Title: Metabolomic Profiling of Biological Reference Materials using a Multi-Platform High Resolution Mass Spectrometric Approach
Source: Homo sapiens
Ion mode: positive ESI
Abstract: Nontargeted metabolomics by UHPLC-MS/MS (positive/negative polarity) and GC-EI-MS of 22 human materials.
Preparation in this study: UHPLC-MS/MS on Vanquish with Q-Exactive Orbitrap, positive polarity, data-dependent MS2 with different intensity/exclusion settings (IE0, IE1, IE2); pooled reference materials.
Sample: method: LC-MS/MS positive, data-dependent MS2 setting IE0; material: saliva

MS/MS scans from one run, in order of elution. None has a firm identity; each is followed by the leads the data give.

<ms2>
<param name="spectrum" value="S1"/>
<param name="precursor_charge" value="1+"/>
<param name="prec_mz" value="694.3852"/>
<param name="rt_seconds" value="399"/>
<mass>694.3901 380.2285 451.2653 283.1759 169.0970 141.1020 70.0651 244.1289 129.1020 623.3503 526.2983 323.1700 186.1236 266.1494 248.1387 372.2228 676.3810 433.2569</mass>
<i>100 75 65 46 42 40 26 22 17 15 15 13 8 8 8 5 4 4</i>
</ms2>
By mass alone: 169.0970 C8H13N2O2+, 141.1020 C7H13N2O+, 129.1020 C6H13N2O+, 70.0651 C4H8N+. Possible markers: 70.0651 (proline immonium). Tentative formulas, best first: C30H56N5O13+ (93% of fragment height).

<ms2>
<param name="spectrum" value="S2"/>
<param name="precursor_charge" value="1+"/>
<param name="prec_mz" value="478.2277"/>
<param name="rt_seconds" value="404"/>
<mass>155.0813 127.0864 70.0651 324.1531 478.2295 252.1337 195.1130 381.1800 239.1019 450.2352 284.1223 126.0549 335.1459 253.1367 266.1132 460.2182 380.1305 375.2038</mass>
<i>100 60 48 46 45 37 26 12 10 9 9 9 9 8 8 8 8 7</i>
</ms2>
By mass alone: 155.0813 C7H11N2O2+, 127.0864 C6H11N2O+, 126.0549 C6H8NO2+, 70.0651 C4H8N+. Possible markers: 70.0651 (proline immonium).

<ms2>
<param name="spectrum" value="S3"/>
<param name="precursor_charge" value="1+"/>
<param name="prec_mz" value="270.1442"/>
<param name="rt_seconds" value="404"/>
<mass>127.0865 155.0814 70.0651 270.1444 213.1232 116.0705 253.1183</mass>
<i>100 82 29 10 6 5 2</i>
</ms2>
Likely Gly-Pro-Pro, NCC(=O)N1CCCC1C(=O)N1CCCC1C(=O)O or a close isomer (C12H19N3O4, [M+H]+). Likely class: Polypeptides.
Annotated peaks: 270.1444: precursor | 213.1232: C10H17N2O3+ loss of C2H3NO | 155.0814: C7H11N2O2+ | 127.0865: C6H11N2O+ | 116.0705: C5H10NO2+ | 70.0651: C4H8N+
Candidates for C12H19N3O4 [M+H]+, with the chance of each: Gly-Pro-Pro, NCC(=O)N1CCCC1C(=O)N1CCCC1C(=O)O 75% | not listed 25%

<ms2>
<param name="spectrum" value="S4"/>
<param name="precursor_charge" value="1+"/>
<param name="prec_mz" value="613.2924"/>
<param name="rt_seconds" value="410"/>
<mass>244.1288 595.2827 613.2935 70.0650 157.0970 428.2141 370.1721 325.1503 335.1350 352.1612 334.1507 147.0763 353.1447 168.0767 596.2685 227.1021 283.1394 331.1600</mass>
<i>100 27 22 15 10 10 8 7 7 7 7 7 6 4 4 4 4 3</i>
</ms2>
Precursor loses H2O to 595.2827. By mass alone: 157.0970 C7H13N2O2+, 147.0763 C5H11N2O3+, 70.0650 C4H8N+. Tentative formulas, best first: C25H49N4O9S2+ (100% of fragment height).

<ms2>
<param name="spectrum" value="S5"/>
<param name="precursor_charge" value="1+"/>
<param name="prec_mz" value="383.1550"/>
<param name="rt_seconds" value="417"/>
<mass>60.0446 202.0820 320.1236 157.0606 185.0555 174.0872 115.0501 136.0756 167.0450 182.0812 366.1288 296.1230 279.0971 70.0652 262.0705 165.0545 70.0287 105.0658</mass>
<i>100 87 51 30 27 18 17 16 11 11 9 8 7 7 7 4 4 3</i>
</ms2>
Tentatively Ser-Asn-Tyr, NC(=O)CC(NC(=O)C(N)CO)C(=O)NC(Cc1ccc(O)cc1)C(=O)O or a related isomer (C16H22N4O7, [M+H]+). Likely class: Polypeptides.
Annotated peaks: 366.1288: C16H20N3O7+ loss of NH3 | 320.1236: C15H18N3O5+ loss of CH5NO2 | 296.1230: C13H18N3O5+ loss of C3H5NO2 | 279.0971: C13H15N2O5+ | 262.0705: C13H12NO5+ | 202.0820: C7H12N3O4+ | 185.0555: C7H9N2O4+ | 182.0812: C9H12NO3+ | 174.0872: C6H12N3O3+ | 167.0450: C7H7N2O3+ | 165.0545: C9H9O3+ | 157.0606: C6H9N2O3+ | 136.0756: C8H10NO+ | 115.0501: C4H7N2O2+ | 70.0652: C4H8N+ | 60.0446: C2H6NO+
Candidates for C16H22N4O7 [M+H]+, with the chance of each: Ser-Asn-Tyr, NC(=O)CC(NC(=O)C(N)CO)C(=O)NC(Cc1ccc(O)cc1)C(=O)O 63% | not listed 37%

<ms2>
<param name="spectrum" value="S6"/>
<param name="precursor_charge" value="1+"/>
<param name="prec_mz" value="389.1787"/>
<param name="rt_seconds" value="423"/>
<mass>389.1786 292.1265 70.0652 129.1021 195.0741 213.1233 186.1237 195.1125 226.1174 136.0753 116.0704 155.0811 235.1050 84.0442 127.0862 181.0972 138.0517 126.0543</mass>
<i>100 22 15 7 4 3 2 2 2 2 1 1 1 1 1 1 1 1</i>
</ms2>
Tentatively NCC(=O)N1CCCC1C(=O)N1CCCC1C(=O)N1CCCC1C(=O)O or a related isomer (C17H26N4O5, [M+Na]+). Likely class: Polypeptides.
Annotated peaks: 389.1786: precursor | 292.1265: C12H19N3NaO4+ loss of C5H7NO | 235.1050: C10H16N2NaO3+ | 213.1233: C10H17N2O3+ | 195.1125: C10H15N2O2+ | 195.0741: C7H12N2NaO3+ | 186.1237: C8H16N3O2+ | 181.0972: C9H13N2O2+ | 155.0811: C7H11N2O2+ | 136.0753: C8H10NO+ | 129.1021: C6H13N2O+ | 127.0862: C6H11N2O+ | 126.0543: C6H8NO2+ | 116.0704: C5H10NO2+ | 84.0442: C4H6NO+ | 70.0652: C4H8N+
Candidates for C17H26N4O5 [M+Na]+, with the chance of each: NCC(=O)N1CCCC1C(=O)N1CCCC1C(=O)N1CCCC1C(=O)O 50% | not listed 50%

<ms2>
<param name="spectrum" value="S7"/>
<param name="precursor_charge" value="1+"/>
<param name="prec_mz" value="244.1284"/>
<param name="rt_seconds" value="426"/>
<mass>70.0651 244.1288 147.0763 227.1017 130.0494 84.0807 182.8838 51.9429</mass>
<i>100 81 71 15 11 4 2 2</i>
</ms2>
Likely Pro-Gln, NC(=O)CCC(NC(=O)C1CCCN1)C(=O)O or a close isomer (C10H17N3O4, [M+H]+). Likely class: Carboxylic acids and derivatives.
Annotated peaks: 244.1288: precursor | 227.1017: C10H15N2O4+ loss of NH3 | 147.0763: C5H11N2O3+ loss of C5H7NO | 130.0494: C5H8NO3+ | 84.0807: C5H10N+ | 70.0651: C4H8N+
Candidates for C10H17N3O4 [M+H]+, with the chance of each: Pro-Gln, NC(=O)CCC(NC(=O)C1CCCN1)C(=O)O 42% | not listed 58%

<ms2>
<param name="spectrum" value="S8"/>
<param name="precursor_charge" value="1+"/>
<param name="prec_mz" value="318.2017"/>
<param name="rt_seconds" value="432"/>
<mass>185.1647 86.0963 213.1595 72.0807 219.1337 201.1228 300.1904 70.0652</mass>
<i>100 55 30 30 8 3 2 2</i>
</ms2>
Tentatively Ile-Ser-Val, CCC(C)C(N)C(=O)NC(CO)C(=O)NC(C(=O)O)C(C)C or a related isomer (C14H27N3O5, [M+H]+). Likely class: Polypeptides.
Annotated peaks: 219.1337: C9H19N2O4+ loss of C5H9NO | 213.1595: C11H21N2O2+ | 185.1647: C10H21N2O+ | 86.0963: C5H12N+ | 72.0807: C4H10N+

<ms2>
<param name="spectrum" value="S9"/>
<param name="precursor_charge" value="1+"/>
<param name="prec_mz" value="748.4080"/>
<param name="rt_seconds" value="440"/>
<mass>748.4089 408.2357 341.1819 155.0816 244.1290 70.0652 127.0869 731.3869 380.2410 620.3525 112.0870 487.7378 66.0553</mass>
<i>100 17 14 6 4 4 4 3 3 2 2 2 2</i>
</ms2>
By mass alone: 155.0816 C7H11N2O2+, 127.0869 C6H11N2O+, 112.0870 C5H10N3+, 70.0652 C4H8N+. Possible markers: 70.0652 (proline immonium).

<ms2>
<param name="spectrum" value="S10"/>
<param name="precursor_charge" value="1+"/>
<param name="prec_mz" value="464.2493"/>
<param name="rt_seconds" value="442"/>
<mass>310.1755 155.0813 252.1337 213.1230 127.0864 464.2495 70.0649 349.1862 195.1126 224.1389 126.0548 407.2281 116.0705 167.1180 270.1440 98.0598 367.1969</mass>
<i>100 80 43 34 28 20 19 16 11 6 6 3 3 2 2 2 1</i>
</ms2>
Likely NCC(=O)N1CCCC1C(=O)N1CCCC1C(=O)N1CCCC1C(=O)N1CCCC1C(=O)O or a close isomer (C22H33N5O6, [M+H]+). Likely class: Polypeptides.
Annotated peaks: 464.2495: precursor | 349.1862: C17H25N4O4+ | 310.1755: C15H24N3O4+ | 252.1337: C12H18N3O3+ | 224.1389: C11H18N3O2+ | 213.1230: C10H17N2O3+ | 195.1126: C10H15N2O2+ | 155.0813: C7H11N2O2+ | 127.0864: C6H11N2O+ | 126.0548: C6H8NO2+ | 70.0649: C4H8N+
Candidates for C22H33N5O6 [M+H]+, with the chance of each: NCC(=O)N1CCCC1C(=O)N1CCCC1C(=O)N1CCCC1C(=O)N1CCCC1C(=O)O 75% | not listed 25%

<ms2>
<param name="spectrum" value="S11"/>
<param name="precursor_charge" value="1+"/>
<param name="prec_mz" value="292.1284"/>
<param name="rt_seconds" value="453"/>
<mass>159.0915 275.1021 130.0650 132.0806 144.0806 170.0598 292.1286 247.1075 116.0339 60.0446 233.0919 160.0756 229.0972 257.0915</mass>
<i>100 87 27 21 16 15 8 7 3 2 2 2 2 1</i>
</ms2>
Likely Trp-Ser, NC(Cc1c[nH]c2ccccc12)C(=O)NC(CO)C(=O)O or a close isomer (C14H17N3O4, [M+H]+). Likely class: Carboxylic acids and derivatives.
Annotated peaks: 292.1286: precursor | 275.1021: C14H15N2O4+ loss of NH3 | 247.1075: C13H15N2O3+ loss of CH3NO | 170.0598: C11H8NO+ | 159.0915: C10H11N2+ | 144.0806: C10H10N+ | 132.0806: C9H10N+ | 130.0650: C9H8N+
Candidates for C14H17N3O4 [M+H]+, with the chance of each: Trp-Ser, NC(Cc1c[nH]c2ccccc12)C(=O)NC(CO)C(=O)O 73% | not listed 27%

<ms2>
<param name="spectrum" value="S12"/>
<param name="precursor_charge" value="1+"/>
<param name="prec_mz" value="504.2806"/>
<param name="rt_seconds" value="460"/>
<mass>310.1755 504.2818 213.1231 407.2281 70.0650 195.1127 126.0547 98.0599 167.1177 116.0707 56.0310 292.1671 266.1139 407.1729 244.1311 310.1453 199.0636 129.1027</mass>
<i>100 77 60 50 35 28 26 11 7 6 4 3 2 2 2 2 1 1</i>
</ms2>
Likely O=C(O)C1CCCN1C(=O)C1CCCN1C(=O)C1CCCN1C(=O)C1CCCN1C(=O)C1CCCN1 or a close isomer (C25H37N5O6, [M+H]+).
Annotated peaks: 504.2818: precursor | 407.2281: C20H31N4O5+ loss of C5H7NO | 310.1755: C15H24N3O4+ | 213.1231: C10H17N2O3+ | 195.1127: C10H15N2O2+ | 167.1177: C9H15N2O+ | 126.0547: C6H8NO2+ | 116.0707: C5H10NO2+ | 98.0599: C5H8NO+ | 70.0650: C4H8N+
Candidates for C25H37N5O6 [M+H]+, with the chance of each: O=C(O)C1CCCN1C(=O)C1CCCN1C(=O)C1CCCN1C(=O)C1CCCN1C(=O)C1CCCN1 78% | not listed 22%

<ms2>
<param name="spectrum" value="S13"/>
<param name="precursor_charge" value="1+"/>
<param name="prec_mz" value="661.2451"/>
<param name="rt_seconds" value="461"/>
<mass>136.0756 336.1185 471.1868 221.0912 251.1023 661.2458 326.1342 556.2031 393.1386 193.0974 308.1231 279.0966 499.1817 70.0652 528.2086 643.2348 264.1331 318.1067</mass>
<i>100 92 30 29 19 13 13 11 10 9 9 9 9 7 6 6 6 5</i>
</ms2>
By mass alone: 136.0756 C8H10NO+, 70.0652 C4H8N+. Possible markers: 136.0756 (tyrosine immonium).

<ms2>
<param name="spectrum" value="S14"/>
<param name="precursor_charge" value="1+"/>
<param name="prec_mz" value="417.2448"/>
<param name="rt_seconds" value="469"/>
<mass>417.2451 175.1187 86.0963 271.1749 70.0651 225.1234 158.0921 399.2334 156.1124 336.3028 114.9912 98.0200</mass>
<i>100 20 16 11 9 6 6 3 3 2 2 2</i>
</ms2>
Likely formula C17H32N6O6 ([M+H]+, ion C17H33N6O6+). Likely class: Polypeptides.
Annotated peaks: 417.2451: precursor | 399.2334: C17H31N6O5+ loss of H2O | 225.1234: C11H17N2O3+ | 175.1187: C6H15N4O2+ | 158.0921: C6H12N3O2+ | 156.1124: C7H14N3O+ | 86.0963: C5H12N+ | 70.0651: C4H8N+
Candidates for C17H32N6O6 [M+H]+, with the chance of each: glutamylleucylarginine, CC(C)CC(NC(=O)C(N)CCC(=O)O)C(=O)NC(CCCN=C(N)N)C(=O)O 9% | CC(C)CC(NC(=O)CCC(N)C(=O)O)C(=O)NC(CCCN=C(N)N)C(=O)O 6% | leucylglutamylarginine, CC(C)CC(N)C(=O)NC(CCC(=O)O)C(=O)NC(CCCN=C(N)N)C(=O)O 4% | not listed 81%

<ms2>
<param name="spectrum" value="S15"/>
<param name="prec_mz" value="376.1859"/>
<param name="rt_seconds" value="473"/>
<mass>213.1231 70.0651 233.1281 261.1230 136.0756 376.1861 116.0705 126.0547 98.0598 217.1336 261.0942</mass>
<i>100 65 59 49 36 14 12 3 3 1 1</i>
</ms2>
Likely Tyr-Pro-Pro, NC(Cc1ccc(O)cc1)C(=O)N1CCCC1C(=O)N1CCCC1C(=O)O or a close isomer (C19H25N3O5, [M+H]+). Likely class: Polypeptides.
Annotated peaks: 376.1861: precursor | 261.1230: C14H17N2O3+ | 233.1281: C13H17N2O2+ | 213.1231: C10H17N2O3+ | 136.0756: C8H10NO+ | 116.0705: C5H10NO2+ | 70.0651: C4H8N+
Candidates for C19H25N3O5 [M+H]+, with the chance of each: Tyr-Pro-Pro, NC(Cc1ccc(O)cc1)C(=O)N1CCCC1C(=O)N1CCCC1C(=O)O 75% | not listed 25%

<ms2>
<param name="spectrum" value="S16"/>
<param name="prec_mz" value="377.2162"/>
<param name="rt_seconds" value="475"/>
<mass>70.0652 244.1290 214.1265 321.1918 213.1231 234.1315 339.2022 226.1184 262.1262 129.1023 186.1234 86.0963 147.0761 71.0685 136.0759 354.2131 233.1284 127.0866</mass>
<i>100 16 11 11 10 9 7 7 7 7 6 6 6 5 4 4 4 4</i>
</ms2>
By mass alone: 147.0761 C5H11N2O3+, 129.1023 C6H13N2O+, 86.0963 C5H12N+, 70.0652 C4H8N+. Possible markers: 70.0652 (proline immonium).

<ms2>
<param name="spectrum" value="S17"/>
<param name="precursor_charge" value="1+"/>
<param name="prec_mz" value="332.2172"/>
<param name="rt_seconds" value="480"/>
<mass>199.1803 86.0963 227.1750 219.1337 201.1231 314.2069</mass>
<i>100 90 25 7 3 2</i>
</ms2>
Likely formula C15H29N3O5 ([M+H]+, ion C15H30N3O5+). Likely class: Polypeptides.
Annotated peaks: 227.1750: C12H23N2O2+ | 219.1337: C9H19N2O4+ | 199.1803: C11H23N2O+ | 86.0963: C5H12N+
Candidates for C15H29N3O5 [M+H]+, with the chance of each: Ile-Ile-Ser, CCC(C)C(N)C(=O)NC(C(=O)NC(CO)C(=O)O)C(C)CC 9% | Ile-Leu-Ser, CCC(C)C(N)C(=O)NC(CC(C)C)C(=O)NC(CO)C(=O)O 8% | Leu-Ile-Ser, CCC(C)C(NC(=O)C(N)CC(C)C)C(=O)NC(CO)C(=O)O 7% | Leu-Leu-Ser, CC(C)CC(N)C(=O)NC(CC(C)C)C(=O)NC(CO)C(=O)O 5% | not listed 71%

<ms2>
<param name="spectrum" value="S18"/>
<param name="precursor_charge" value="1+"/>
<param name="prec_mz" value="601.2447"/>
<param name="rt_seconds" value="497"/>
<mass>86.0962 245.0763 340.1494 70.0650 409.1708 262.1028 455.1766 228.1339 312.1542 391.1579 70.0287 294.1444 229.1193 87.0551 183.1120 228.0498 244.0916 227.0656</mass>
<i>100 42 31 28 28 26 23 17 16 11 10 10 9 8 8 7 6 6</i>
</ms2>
Likely formula C24H36N6O12 ([M+H]+, ion C24H37N6O12+).
Annotated peaks: 455.1766: C19H27N4O9+ | 340.1494: C15H22N3O6+ | 312.1542: C14H22N3O5+ | 294.1444: C14H20N3O4+ | 262.1028: C9H16N3O6+ | 245.0763: C9H13N2O6+ | 229.1193: C11H13N6+ | 228.1339: C10H18N3O3+ | 228.0498: C9H10NO6+ | 227.0656: C9H11N2O5+ | 183.1120: C9H15N2O2+ | 87.0551: C3H7N2O+ | 86.0962: C5H12N+ | 70.0650: C4H8N+ | 70.0287: C3H4NO+
Candidates for C24H36N6O12 [M+H]+, with the chance of each: CC(C)CC(NC(=O)C(CC(=O)O)NC(=O)C1CCC(=O)N1)C(=O)NC(CC(N)=O)C(=O)NC(CCC(=O)O)C(=O)O (in silico) 16% | not listed 84%

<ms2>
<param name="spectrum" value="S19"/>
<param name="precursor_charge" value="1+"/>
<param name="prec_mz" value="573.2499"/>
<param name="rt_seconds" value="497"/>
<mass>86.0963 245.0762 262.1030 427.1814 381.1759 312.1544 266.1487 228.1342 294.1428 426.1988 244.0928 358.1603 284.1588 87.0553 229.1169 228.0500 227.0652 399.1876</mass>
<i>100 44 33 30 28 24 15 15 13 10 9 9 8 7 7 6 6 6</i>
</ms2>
Likely formula C23H36N6O11 ([M+H]+, ion C23H37N6O11+).
Annotated peaks: 427.1814: C18H27N4O8+ | 426.1988: C18H28N5O7+ | 399.1876: C17H27N4O7+ | 358.1603: C15H24N3O7+ | 312.1544: C14H22N3O5+ | 266.1487: C13H20N3O3+ | 262.1030: C9H16N3O6+ | 245.0762: C9H13N2O6+ | 244.0928: C9H14N3O5+ | 228.1342: C10H18N3O3+ | 228.0500: C9H10NO6+ | 227.0652: C9H11N2O5+ | 87.0553: C3H7N2O+ | 86.0963: C5H12N+

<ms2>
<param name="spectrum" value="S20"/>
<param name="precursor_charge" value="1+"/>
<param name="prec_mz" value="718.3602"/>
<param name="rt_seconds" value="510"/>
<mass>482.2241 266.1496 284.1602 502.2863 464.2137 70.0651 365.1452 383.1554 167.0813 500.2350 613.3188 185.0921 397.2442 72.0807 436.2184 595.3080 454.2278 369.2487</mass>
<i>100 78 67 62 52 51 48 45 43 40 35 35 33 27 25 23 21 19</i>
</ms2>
Likely formula C30H51N7O13 ([M+H]+, ion C30H52N7O13+).
Annotated peaks: 613.3188: C27H45N6O10+ | 365.1452: C16H21N4O6+ | 284.1602: C13H22N3O4+ | 266.1496: C13H20N3O3+ | 185.0921: C8H13N2O3+ | 167.0813: C8H11N2O2+ | 72.0807: C4H10N+ | 70.0651: C4H8N+

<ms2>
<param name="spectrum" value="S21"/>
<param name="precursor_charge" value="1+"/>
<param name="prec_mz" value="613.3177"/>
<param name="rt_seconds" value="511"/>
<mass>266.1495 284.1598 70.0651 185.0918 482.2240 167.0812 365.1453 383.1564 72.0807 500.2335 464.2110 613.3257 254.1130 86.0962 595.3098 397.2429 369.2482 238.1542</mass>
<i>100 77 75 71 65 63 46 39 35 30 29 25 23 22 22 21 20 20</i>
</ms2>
Likely formula C27H44N6O10 ([M+H]+, ion C27H45N6O10+).
Annotated peaks: 613.3257: precursor | 595.3098: C27H43N6O9+ loss of H2O | 500.2335: C21H34N5O9+ | 482.2240: C21H32N5O8+ | 464.2110: C18H32N4O10+• | 383.1564: C16H23N4O7+ | 365.1453: C16H21N4O6+ | 284.1598: C13H22N3O4+ | 266.1495: C13H20N3O3+ | 254.1130: C11H16N3O4+ | 238.1542: C12H20N3O2+ | 185.0918: C8H13N2O3+ | 167.0812: C8H11N2O2+ | 86.0962: C5H12N+ | 72.0807: C4H10N+ | 70.0651: C4H8N+

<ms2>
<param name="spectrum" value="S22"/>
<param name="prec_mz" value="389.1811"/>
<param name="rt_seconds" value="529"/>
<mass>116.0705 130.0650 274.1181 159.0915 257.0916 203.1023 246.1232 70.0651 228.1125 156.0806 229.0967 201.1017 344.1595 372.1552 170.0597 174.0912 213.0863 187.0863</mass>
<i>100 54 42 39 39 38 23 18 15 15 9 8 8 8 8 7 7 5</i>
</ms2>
Likely NC(Cc1c[nH]c2ccccc12)C(=O)NC(CO)C(=O)N1CCCC1C(=O)O or a close isomer (C19H24N4O5, [M+H]+). Likely class: Carboxylic acids and derivatives.
Annotated peaks: 372.1552: C19H22N3O5+ loss of NH3 | 344.1595: C18H22N3O4+ loss of CH3NO | 274.1181: C14H16N3O3+ | 257.0916: C14H13N2O3+ | 246.1232: C13H16N3O2+ | 229.0967: C13H13N2O2+ | 228.1125: C13H14N3O+ | 213.0863: C9H13N2O4+ | 203.1023: C8H15N2O4+ | 201.1017: C12H13N2O+ | 187.0863: C11H11N2O+ | 174.0912: C11H12NO+ | 170.0597: C11H8NO+ | 159.0915: C10H11N2+ | 156.0806: C11H10N+ | 130.0650: C9H8N+ | 116.0705: C5H10NO2+ | 70.0651: C4H8N+
Candidates for C19H24N4O5 [M+H]+, with the chance of each: NC(Cc1c[nH]c2ccccc12)C(=O)NC(CO)C(=O)N1CCCC1C(=O)O 76% | not listed 24%

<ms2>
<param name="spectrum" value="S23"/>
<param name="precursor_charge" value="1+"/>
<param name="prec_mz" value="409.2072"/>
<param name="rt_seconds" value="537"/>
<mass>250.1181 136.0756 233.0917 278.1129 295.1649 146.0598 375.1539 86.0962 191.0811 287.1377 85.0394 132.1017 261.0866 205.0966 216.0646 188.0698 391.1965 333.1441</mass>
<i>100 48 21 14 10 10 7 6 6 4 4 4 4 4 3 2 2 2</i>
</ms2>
Tentatively Asn-Tyr-Ile, CCC(C)C(NC(=O)C(Cc1ccc(O)cc1)NC(=O)C(N)CC(N)=O)C(=O)O or a related isomer (C19H28N4O6, [M+H]+). Likely class: Polypeptides.
Annotated peaks: 295.1649: C15H23N2O4+ | 278.1129: C13H16N3O4+ | 250.1181: C12H16N3O3+ | 233.0917: C12H13N2O3+ | 191.0811: C10H11N2O2+ | 146.0598: C9H8NO+ | 136.0756: C8H10NO+ | 86.0962: C5H12N+
Candidates for C19H28N4O6 [M+H]+, with the chance of each: Asn-Tyr-Leu, CC(C)CC(NC(=O)C(Cc1ccc(O)cc1)NC(=O)C(N)CC(N)=O)C(=O)O 7% | Asn-Tyr-Ile, CCC(C)C(NC(=O)C(Cc1ccc(O)cc1)NC(=O)C(N)CC(N)=O)C(=O)O 4% | not listed 89%

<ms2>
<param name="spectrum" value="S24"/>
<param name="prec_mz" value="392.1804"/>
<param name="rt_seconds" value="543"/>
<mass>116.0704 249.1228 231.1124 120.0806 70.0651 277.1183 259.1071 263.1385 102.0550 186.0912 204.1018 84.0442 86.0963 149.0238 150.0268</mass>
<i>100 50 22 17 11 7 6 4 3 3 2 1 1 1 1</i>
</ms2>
Tentatively Glu-Phe-Pro, NC(CCC(=O)O)C(=O)NC(Cc1ccccc1)C(=O)N1CCCC1C(=O)O or a related isomer (C19H25N3O6, [M+H]+). Likely class: Carboxylic acids and derivatives.
Annotated peaks: 277.1183: C14H17N2O4+ | 259.1071: C14H15N2O3+ | 249.1228: C13H17N2O3+ | 231.1124: C13H15N2O2+ | 120.0806: C8H10N+ | 116.0704: C5H10NO2+ | 70.0651: C4H8N+
Candidates for C19H25N3O6 [M+H]+, with the chance of each: Glu-Phe-Pro, NC(CCC(=O)O)C(=O)NC(Cc1ccccc1)C(=O)N1CCCC1C(=O)O 70% | not listed 30%

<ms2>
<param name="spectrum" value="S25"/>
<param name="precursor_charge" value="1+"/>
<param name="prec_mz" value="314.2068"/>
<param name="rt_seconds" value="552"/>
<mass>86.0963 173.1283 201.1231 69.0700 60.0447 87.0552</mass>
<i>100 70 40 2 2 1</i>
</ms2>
Tentative composition C15H28N3O4+.
Annotated peaks: 201.1231: C9H17N2O3+ | 173.1283: C8H17N2O2+ | 86.0963: C5H12N+
